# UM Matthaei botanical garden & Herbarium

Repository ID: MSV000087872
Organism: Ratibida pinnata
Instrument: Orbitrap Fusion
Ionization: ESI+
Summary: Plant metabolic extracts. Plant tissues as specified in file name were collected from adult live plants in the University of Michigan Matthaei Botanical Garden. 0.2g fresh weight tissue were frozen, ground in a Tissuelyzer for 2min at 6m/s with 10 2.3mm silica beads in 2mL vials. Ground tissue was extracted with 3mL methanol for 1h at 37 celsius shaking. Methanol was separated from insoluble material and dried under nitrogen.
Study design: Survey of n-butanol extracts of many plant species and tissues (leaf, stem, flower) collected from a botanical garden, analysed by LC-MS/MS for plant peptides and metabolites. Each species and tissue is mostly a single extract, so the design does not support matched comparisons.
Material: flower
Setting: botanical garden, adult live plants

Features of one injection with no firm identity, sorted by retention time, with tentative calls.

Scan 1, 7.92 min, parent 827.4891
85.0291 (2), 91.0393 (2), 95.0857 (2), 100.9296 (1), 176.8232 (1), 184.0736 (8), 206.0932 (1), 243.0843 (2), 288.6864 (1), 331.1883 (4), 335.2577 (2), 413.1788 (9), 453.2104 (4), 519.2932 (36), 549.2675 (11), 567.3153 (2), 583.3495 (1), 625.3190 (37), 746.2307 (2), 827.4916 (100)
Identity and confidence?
Ion formula probably C45H72NaO12+. Another ion of the same compound would help confirm this. Estimated probability 0.71.
Peak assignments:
85.0291 = C4H5O2+
91.0393 = C3H7O3+
95.0857 = C7H11+
184.0736 = C9H12O4+•
243.0843 = C9H16NaO6+
331.1883 = C18H28NaO4+
625.3190 = C30H50NaO12+
827.4916 = C45H72NaO12+ precursor

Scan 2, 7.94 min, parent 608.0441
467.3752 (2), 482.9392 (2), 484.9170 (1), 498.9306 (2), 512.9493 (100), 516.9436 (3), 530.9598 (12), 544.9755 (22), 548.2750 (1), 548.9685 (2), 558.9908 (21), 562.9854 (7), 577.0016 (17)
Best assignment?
Likely inorganic or metal-containing ion. Estimated probability 0.80.

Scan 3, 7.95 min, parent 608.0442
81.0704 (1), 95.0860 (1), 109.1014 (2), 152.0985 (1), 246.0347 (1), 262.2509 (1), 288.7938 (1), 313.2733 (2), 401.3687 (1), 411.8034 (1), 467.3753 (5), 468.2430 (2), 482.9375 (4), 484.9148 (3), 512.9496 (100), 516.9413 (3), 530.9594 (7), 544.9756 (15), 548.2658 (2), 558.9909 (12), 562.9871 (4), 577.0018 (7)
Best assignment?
Likely inorganic or metal-containing ion. Estimated probability 0.80.
